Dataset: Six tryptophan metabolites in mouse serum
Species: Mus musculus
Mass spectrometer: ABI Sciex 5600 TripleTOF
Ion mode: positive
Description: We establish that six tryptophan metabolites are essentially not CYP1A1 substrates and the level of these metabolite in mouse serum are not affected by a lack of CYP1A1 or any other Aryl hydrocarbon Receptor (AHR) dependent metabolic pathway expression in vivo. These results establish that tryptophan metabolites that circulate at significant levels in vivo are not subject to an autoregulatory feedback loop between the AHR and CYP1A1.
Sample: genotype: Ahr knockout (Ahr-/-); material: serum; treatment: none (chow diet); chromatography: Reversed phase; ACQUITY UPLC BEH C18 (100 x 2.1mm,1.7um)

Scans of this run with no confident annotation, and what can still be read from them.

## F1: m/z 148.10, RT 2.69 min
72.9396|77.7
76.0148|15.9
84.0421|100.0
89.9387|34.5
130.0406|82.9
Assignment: Likely inorganic or metal-containing ion. A better scan would help confirm this. Confidence 0.78.

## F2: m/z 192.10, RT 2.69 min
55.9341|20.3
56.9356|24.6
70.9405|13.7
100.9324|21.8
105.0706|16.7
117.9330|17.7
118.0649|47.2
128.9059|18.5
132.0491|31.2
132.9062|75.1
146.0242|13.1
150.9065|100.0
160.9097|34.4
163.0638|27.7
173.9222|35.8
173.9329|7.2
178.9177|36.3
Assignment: Likely inorganic or metal-containing ion. A better scan would help confirm this. Confidence 0.78. The spectrum may be mixed.

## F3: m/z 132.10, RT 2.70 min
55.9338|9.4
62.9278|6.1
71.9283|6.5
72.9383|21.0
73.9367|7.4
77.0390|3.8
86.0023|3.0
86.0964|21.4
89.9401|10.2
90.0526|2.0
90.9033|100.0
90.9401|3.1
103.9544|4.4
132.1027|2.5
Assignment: Small ions: 86.0964 C5H12N+. Commonly read as 86.0964 (leucine or isoleucine immonium), though other structures fit. The spectrum may be mixed.

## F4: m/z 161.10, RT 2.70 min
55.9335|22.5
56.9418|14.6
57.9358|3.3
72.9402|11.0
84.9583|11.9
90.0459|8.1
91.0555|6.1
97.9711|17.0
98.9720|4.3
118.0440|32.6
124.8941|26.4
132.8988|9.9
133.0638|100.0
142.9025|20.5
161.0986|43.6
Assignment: Likely inorganic or metal-containing ion. A better scan would help confirm this. Confidence 0.78.

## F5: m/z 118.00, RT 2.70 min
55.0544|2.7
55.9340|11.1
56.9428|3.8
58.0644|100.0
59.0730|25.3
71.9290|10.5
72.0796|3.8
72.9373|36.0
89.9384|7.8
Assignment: Likely inorganic or metal-containing ion. Confidence 0.80.

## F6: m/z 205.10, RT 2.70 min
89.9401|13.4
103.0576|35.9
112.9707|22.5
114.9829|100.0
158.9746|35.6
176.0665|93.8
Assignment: Likely inorganic or metal-containing ion. A better scan would help confirm this. Confidence 0.78. The spectrum may be mixed.

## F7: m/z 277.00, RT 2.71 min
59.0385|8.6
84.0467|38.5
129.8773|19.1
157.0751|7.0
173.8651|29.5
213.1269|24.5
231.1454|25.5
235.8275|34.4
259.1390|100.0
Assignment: Likely inorganic or metal-containing ion. A better scan would help confirm this. Confidence 0.78.

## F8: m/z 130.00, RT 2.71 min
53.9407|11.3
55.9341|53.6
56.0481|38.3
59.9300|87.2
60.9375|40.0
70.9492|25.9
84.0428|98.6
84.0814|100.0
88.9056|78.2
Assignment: Likely inorganic or metal-containing ion. A better scan would help confirm this. Confidence 0.78.
